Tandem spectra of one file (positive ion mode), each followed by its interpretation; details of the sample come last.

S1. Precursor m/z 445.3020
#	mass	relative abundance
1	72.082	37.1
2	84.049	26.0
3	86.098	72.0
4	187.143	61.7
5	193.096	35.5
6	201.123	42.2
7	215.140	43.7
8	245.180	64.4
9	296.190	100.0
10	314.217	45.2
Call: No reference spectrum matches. Formula: undetermined. By mass alone: 86.098 C5H12N+, 72.082 C4H10N+. Commonly read as 86.098 (leucine or isoleucine immonium), though other structures fit. Retention 12.6 min.

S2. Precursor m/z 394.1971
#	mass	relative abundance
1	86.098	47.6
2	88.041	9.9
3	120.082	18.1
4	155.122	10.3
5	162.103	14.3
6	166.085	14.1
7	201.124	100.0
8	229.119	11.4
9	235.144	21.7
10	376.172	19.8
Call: C19H28N3O6+; most likely C19H27N3O6 as [M+H]+. No structure assigned. Retention 12.5 min.
Peaks:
162.103 C9H12N3+
201.124 C9H17N2O3+
229.119 C10H17N2O4+
235.144 C13H19N2O2+
Structure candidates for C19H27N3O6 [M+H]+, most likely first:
Leu-Asp-Phe, CC(C)CC(N)C(=O)NC(CC(=O)O)C(=O)NC(Cc1ccccc1)C(=O)O: 0.19
Asp-Leu-Phe, CC(C)CC(NC(=O)C(N)CC(=O)O)C(=O)NC(Cc1ccccc1)C(=O)O: 0.17
Ile-Asp-Phe, CCC(C)C(N)C(=O)NC(CC(=O)O)C(=O)NC(Cc1ccccc1)C(=O)O: 0.05
Asp-Ile-Phe, CCC(C)C(NC(=O)C(N)CC(=O)O)C(=O)NC(Cc1ccccc1)C(=O)O: 0.04
other: 0.55

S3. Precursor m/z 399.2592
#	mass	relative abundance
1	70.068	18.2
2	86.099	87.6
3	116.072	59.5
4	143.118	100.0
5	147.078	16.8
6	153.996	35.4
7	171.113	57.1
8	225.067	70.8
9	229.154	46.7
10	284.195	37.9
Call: Tentatively Ile-Gly-Leu-Pro, CCC(C)C(N)C(=O)NCC(=O)NC(CC(C)C)C(=O)N1CCCC1C(=O)O or a related isomer (C19H34N4O5, [M+H]+). Retention 12.6 min.
Peaks:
116.072 C5H10NO2+
143.118 C7H15N2O+
171.113 C8H15N2O2+
229.154 C11H21N2O3+
284.195 C14H26N3O3+

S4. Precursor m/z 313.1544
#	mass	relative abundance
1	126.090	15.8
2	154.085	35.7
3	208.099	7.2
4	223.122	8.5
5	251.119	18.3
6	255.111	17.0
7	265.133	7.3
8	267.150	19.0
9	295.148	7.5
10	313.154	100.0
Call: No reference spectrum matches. Formula: undetermined. Neutral losses: CH2O2 to 267.150. Retention 12.5 min.

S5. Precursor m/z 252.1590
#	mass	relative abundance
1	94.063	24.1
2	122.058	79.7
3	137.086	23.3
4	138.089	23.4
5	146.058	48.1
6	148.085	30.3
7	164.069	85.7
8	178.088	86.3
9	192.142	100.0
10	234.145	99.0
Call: C14H22NO3+; most likely C14H21NO3 as [M+H]+. No structure assigned. Some main peaks are unassigned, so the spectrum may be mixed. Retention 12.6 min.

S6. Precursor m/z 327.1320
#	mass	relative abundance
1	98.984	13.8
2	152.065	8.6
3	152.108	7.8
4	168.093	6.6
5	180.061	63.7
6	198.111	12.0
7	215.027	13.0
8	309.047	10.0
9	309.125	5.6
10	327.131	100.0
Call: Tentative composition C16H20N2NaO4+. Another ion of the same compound would help confirm this. Retention 12.7 min.

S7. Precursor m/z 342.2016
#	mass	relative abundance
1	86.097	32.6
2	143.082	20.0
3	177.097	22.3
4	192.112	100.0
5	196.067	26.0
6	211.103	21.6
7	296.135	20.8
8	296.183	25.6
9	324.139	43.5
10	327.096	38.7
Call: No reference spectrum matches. Formula: undetermined. By mass alone: 86.097 C5H12N+. Commonly read as 86.097 (leucine or isoleucine immonium), though other structures fit. Retention 12.6 min.

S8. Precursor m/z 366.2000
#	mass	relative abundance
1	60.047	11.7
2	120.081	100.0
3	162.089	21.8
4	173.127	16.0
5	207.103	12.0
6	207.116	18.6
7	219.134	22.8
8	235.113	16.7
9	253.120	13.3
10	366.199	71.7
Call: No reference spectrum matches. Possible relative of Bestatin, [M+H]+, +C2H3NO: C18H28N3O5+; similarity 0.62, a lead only. Formula: undetermined. By mass alone: 120.081 C8H10N+. Commonly read as 120.081 (phenylalanine immonium), though other structures fit. Retention 12.7 min.

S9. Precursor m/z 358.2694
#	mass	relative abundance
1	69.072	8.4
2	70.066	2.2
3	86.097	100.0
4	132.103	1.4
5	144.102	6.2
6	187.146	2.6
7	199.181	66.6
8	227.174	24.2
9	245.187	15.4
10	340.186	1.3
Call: C18H36N3O4+; most likely C18H35N3O4 as [M+H]+. No structure assigned. Retention 12.6 min.
Peaks:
86.097 C5H12N+
144.102 C7H14NO2+
199.181 C11H23N2O+
227.174 C12H23N2O2+
245.187 C12H25N2O3+
Structure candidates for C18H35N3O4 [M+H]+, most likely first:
Leu-leu-leu, CC(C)CC(N)C(=O)NC(CC(C)C)C(=O)NC(CC(C)C)C(=O)O: 0.15
Ile-Ile-Ile, CCC(C)C(N)C(=O)NC(C(=O)NC(C(=O)O)C(C)CC)C(C)CC: 0.04
other: 0.81

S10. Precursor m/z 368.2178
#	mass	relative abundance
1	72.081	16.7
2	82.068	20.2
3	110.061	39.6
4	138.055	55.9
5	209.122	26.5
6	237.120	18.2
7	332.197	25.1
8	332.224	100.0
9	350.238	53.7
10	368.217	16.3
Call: Tentative composition C18H30N3O5+. Another ion of the same compound would help confirm this. Retention 12.6 min.

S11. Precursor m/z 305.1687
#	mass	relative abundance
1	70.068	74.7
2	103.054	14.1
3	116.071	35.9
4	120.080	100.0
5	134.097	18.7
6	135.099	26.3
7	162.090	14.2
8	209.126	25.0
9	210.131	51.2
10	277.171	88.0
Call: Tentative composition C16H22N3O3+. What was isolated is the M+1 isotope of that ion. Retention 12.6 min.

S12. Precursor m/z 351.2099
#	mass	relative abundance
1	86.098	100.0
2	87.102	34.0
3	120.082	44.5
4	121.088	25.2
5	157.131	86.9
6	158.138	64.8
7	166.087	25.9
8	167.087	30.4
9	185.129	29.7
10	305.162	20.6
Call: The ion is C18H28N3O4+. What was isolated is the M+1 isotope of that ion. Retention 12.6 min.

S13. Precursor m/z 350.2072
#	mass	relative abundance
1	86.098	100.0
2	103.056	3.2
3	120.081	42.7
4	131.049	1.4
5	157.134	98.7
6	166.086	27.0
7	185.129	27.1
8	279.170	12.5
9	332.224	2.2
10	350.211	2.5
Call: The ion is C18H28N3O4+. Retention 12.6 min.
Peaks:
120.081 C8H10N+
157.134 C8H17N2O+
166.086 C9H12NO2+
185.129 C9H17N2O2+
279.170 C15H23N2O3+ (loss of C3H5NO)
350.211 C18H28N3O4+ precursor

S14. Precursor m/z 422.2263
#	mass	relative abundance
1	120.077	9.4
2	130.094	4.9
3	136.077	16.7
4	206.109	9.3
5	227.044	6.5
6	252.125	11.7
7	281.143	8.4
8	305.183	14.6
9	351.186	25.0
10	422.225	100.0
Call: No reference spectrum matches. Formula: undetermined. By mass alone: 136.077 C8H10NO+. Commonly read as 136.077 (tyrosine immonium), though other structures fit. Retention 12.6 min.

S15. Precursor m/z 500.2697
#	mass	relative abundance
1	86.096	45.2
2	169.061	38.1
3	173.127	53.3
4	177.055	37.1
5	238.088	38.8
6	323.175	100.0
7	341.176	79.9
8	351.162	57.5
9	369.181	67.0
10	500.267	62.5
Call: Tentative composition C22H38N5O8+. This spectrum alone may not be enough to confirm it. Retention 12.5 min.
Peaks:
86.096 C5H12N+
169.061 C7H9N2O3+
177.055 C10H9O3+
238.088 C15H12NO2+
323.175 C20H23N2O2+
369.181 C21H25N2O4+
500.267 C22H38N5O8+ precursor

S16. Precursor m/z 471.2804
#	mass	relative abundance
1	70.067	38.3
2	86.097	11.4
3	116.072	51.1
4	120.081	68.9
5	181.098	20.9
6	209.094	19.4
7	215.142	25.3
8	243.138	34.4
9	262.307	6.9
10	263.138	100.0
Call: C22H39N4O7+; most likely C22H38N4O7 as [M+H]+. No structure assigned. Retention 12.5 min.
Peaks:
86.097 C5H12N+
116.072 C5H10NO2+
120.081 C8H10N+
181.098 C9H13N2O2+
209.094 C10H13N2O3+
243.138 C16H19O2+
263.138 C14H19N2O3+

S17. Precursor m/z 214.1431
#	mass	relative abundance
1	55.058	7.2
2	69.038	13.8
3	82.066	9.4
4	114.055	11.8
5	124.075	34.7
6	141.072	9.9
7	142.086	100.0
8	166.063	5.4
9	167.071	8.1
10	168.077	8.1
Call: Tentative composition C11H20NO3+. Retention 12.5 min.
Peaks:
82.066 C5H8N+
114.055 C5H8NO2+
124.075 C7H10NO+ (loss of C4H10O2)
142.086 C7H12NO2+ (loss of C4H8O)

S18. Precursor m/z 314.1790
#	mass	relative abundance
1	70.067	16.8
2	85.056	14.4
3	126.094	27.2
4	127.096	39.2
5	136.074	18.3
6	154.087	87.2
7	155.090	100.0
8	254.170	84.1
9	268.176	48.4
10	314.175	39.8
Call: Tentative composition C15H25N2O5+. What was isolated is the M+1 isotope of that ion. Retention 12.6 min.

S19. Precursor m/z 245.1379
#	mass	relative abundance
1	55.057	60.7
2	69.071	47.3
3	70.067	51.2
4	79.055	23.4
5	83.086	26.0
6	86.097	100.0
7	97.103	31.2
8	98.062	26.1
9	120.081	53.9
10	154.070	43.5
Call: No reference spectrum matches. Formula: undetermined. Neutral losses: C6H10O5 to 83.086. By mass alone: 120.081 C8H10N+, 86.097 C5H12N+, 83.086 C6H11+, 79.055 C6H7+, 69.071 C5H9+. Commonly read as 120.081 (phenylalanine immonium), 86.097 (leucine or isoleucine immonium), though other structures fit. Retention 12.5 min.

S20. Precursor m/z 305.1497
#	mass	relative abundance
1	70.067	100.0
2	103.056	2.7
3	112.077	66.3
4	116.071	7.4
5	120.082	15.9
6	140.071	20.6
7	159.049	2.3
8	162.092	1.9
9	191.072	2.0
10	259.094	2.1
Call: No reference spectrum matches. Formula: undetermined. By mass alone: 120.082 C8H10N+, 116.071 C5H10NO2+. Commonly read as 120.082 (phenylalanine immonium), though other structures fit. Retention 12.7 min.

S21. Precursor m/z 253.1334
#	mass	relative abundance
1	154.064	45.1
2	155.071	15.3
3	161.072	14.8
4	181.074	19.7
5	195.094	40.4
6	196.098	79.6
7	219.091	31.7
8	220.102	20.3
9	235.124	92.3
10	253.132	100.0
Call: Tentative composition C16H17N2O+. This scan alone may not settle the call. Retention 12.5 min.
Peaks:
161.072 C9H9N2O+ (loss of C7H8)
219.091 C15H11N2+ (loss of CH6O)
235.124 C16H15N2+ (loss of H2O)
253.132 C16H17N2O+ precursor

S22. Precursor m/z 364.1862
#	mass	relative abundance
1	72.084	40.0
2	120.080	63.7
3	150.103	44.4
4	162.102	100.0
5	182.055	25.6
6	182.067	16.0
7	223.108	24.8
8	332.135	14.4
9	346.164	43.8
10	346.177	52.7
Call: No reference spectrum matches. Formula candidates: C18H26N3O5+ 0.54. If right, neutral C18H25N3O5, [M+H]+. Under C18H26N3O5+: peaks explained: 346.177 C18H24N3O4+, 223.108 C11H15N2O3+, 182.055 C7H8N3O3+, 162.102 C9H12N3+, 150.103 C8H12N3+, 120.080 C8H10N+. Neutral losses: H2O to 346.177. Retention 12.5 min.

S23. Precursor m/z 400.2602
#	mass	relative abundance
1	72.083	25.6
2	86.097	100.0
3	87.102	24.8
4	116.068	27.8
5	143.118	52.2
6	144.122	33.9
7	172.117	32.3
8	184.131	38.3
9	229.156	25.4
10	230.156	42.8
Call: Tentative composition C19H35N4O5+. What was isolated is the M+1 isotope of that ion. Retention 12.6 min.

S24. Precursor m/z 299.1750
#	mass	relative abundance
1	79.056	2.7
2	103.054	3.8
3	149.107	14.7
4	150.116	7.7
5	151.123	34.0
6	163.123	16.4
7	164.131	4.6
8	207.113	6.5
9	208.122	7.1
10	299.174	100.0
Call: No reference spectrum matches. Formula candidates: C18H23N2O2+ 0.79. If right, neutral C18H22N2O2, [M+H]+. Under C18H23N2O2+: assigned ions: 207.113 C11H15N2O2+, 163.123 C10H15N2+, 151.123 C9H15N2+, 149.107 C9H13N2+, 103.054 C8H7+. Retention 12.7 min.

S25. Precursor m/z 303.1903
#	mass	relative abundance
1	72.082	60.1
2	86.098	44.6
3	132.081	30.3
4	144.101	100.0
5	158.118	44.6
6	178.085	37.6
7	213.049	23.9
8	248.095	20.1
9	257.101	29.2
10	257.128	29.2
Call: Tentative composition C14H27N2O5+. This scan alone may not settle the call. Retention 12.5 min.

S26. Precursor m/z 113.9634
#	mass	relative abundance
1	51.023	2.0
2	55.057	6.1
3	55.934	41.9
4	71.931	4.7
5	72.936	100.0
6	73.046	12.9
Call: Likely inorganic or metal-containing ion. Retention 12.5 min.

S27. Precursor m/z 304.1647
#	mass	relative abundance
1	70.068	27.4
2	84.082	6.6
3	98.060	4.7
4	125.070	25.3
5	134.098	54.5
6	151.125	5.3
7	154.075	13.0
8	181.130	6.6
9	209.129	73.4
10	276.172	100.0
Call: C16H22N3O3+; most likely C16H21N3O3 as [M+H]+. No structure assigned. This scan alone may not settle the call. Retention 12.5 min.
Peaks:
84.082 C5H10N+
98.060 C5H8NO+
125.070 C6H9N2O+
134.098 C9H12N+
209.129 C11H17N2O2+ (loss of C5H5NO)
276.172 C15H22N3O2+ (loss of CO)

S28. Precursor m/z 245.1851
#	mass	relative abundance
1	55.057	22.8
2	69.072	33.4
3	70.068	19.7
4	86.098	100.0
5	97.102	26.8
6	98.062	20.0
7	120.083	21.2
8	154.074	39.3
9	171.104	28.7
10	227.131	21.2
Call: C12H25N2O3+; most likely C12H24N2O3 as [M+H]+. No structure assigned. Some main peaks are unassigned, so the spectrum may be mixed. Retention 12.5 min.

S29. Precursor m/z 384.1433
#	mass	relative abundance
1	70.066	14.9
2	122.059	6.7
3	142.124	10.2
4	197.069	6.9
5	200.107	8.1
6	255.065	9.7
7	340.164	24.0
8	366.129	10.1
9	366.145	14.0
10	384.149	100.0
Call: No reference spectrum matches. Formula: undetermined. By mass alone: 142.124 C8H16NO+, 70.066 C4H8N+. Commonly read as 70.066 (proline immonium), though other structures fit. Retention 12.6 min.

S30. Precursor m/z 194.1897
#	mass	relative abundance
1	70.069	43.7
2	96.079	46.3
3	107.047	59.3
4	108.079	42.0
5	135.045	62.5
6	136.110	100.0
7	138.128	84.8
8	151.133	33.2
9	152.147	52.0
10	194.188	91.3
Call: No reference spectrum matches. Formula: undetermined. Neutral losses: C4H8 to 138.128. By mass alone: 138.128 C9H16N+. Retention 12.5 min.

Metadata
Source given for the study: vinegar
Instrument: Agilent 5977B,  TripleTOF5600
Material: commercial vinegar
Data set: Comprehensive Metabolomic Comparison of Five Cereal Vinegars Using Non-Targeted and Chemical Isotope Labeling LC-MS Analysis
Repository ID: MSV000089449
